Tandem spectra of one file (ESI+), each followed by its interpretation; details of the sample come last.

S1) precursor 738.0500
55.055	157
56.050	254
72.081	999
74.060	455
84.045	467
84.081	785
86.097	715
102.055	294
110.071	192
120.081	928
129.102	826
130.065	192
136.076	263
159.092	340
By mass alone: 159.092 C10H11N2+, 136.076 C8H10NO+, 130.065 C9H8N+, 129.102 C6H13N2O+, 120.081 C8H10N+, 110.071 C5H8N3+, 102.055 C4H8NO2+, 86.097 C5H12N+, 84.081 C5H10N+, 84.045 C4H6NO+, 74.060 C3H8NO+, 72.081 C4H10N+, 56.050 C3H6N+, 55.055 C4H7+. Often a marker: 159.092 (tryptophan immonium), 136.076 (tyrosine immonium), 130.065 (indole methylene); isomers are possible. RT = 4.1 min

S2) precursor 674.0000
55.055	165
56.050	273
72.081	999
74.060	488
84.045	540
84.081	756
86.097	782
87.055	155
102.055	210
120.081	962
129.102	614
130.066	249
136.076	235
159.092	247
By mass alone: 159.092 C10H11N2+, 130.066 C9H8N+, 129.102 C6H13N2O+, 120.081 C8H10N+, 102.055 C4H8NO2+, 87.055 C3H7N2O+, 86.097 C5H12N+, 84.081 C5H10N+, 84.045 C4H6NO+, 74.060 C3H8NO+, 72.081 C4H10N+, 56.050 C3H6N+, 55.055 C4H7+. Often a marker: 159.092 (tryptophan immonium), 130.066 (indole methylene), 120.081 (phenylalanine immonium); isomers are possible. RT = 4.1 min

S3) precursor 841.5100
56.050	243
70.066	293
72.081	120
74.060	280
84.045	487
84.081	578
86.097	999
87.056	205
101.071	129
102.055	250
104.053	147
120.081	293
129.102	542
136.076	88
By mass alone: 136.076 C8H10NO+, 129.102 C6H13N2O+, 120.081 C8H10N+, 102.055 C4H8NO2+, 101.071 C4H9N2O+, 87.056 C3H7N2O+, 86.097 C5H12N+, 84.081 C5H10N+, 84.045 C4H6NO+, 74.060 C3H8NO+, 72.081 C4H10N+, 70.066 C4H8N+, 56.050 C3H6N+. Often a marker: 120.081 (phenylalanine immonium), 86.097 (leucine or isoleucine immonium), 84.081 (lysine or pipecolate immonium); isomers are possible. RT = 4.1 min

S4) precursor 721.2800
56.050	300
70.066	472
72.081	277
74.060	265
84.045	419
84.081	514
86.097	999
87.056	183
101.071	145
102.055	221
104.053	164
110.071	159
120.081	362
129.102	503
By mass alone: 129.102 C6H13N2O+, 120.081 C8H10N+, 110.071 C5H8N3+, 102.055 C4H8NO2+, 101.071 C4H9N2O+, 87.056 C3H7N2O+, 86.097 C5H12N+, 84.081 C5H10N+, 84.045 C4H6NO+, 74.060 C3H8NO+, 72.081 C4H10N+, 70.066 C4H8N+, 56.050 C3H6N+. Often a marker: 120.081 (phenylalanine immonium), 110.071 (histidine immonium), 86.097 (leucine or isoleucine immonium); isomers are possible. Tentative formulas, best first: C26H49N4O17S+ (score 0.11, explains 100%). RT = 4.1 min

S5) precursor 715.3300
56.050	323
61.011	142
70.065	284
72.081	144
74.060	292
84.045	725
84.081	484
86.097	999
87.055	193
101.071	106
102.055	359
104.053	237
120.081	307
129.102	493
By mass alone: 129.102 C6H13N2O+, 120.081 C8H10N+, 102.055 C4H8NO2+, 101.071 C4H9N2O+, 87.055 C3H7N2O+, 86.097 C5H12N+, 84.081 C5H10N+, 84.045 C4H6NO+, 74.060 C3H8NO+, 72.081 C4H10N+, 70.065 C4H8N+, 56.050 C3H6N+. Often a marker: 120.081 (phenylalanine immonium), 86.097 (leucine or isoleucine immonium), 84.081 (lysine or pipecolate immonium); isomers are possible. RT = 4.1 min

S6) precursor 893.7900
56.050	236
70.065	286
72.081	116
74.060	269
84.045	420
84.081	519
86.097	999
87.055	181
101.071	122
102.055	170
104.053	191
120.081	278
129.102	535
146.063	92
By mass alone: 129.102 C6H13N2O+, 120.081 C8H10N+, 102.055 C4H8NO2+, 101.071 C4H9N2O+, 87.055 C3H7N2O+, 86.097 C5H12N+, 84.081 C5H10N+, 84.045 C4H6NO+, 74.060 C3H8NO+, 72.081 C4H10N+, 70.065 C4H8N+, 56.050 C3H6N+. Often a marker: 120.081 (phenylalanine immonium), 86.097 (leucine or isoleucine immonium), 84.081 (lysine or pipecolate immonium); isomers are possible. RT = 4.2 min

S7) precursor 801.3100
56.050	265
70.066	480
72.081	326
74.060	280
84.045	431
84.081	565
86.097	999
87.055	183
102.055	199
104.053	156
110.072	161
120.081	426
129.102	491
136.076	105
By mass alone: 136.076 C8H10NO+, 129.102 C6H13N2O+, 120.081 C8H10N+, 110.072 C5H8N3+, 102.055 C4H8NO2+, 87.055 C3H7N2O+, 86.097 C5H12N+, 84.081 C5H10N+, 84.045 C4H6NO+, 74.060 C3H8NO+, 72.081 C4H10N+, 70.066 C4H8N+, 56.050 C3H6N+. Often a marker: 120.081 (phenylalanine immonium), 110.072 (histidine immonium), 86.097 (leucine or isoleucine immonium); isomers are possible. RT = 4.2 min

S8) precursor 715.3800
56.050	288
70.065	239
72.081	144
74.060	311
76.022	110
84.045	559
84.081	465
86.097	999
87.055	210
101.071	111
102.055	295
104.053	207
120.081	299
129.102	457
By mass alone: 129.102 C6H13N2O+, 120.081 C8H10N+, 102.055 C4H8NO2+, 101.071 C4H9N2O+, 87.055 C3H7N2O+, 86.097 C5H12N+, 84.081 C5H10N+, 84.045 C4H6NO+, 74.060 C3H8NO+, 72.081 C4H10N+, 70.065 C4H8N+, 56.050 C3H6N+. Often a marker: 120.081 (phenylalanine immonium), 86.097 (leucine or isoleucine immonium), 84.081 (lysine or pipecolate immonium); isomers are possible. RT = 4.2 min

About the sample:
Source: Mus musculus
Acquired on: Q Exactive
Study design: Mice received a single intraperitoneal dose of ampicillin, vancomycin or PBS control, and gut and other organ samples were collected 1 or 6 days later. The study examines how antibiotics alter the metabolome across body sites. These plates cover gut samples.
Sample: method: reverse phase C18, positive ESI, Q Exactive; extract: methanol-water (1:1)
Project: ABX 3D Mouse Plates 1-16
MassIVE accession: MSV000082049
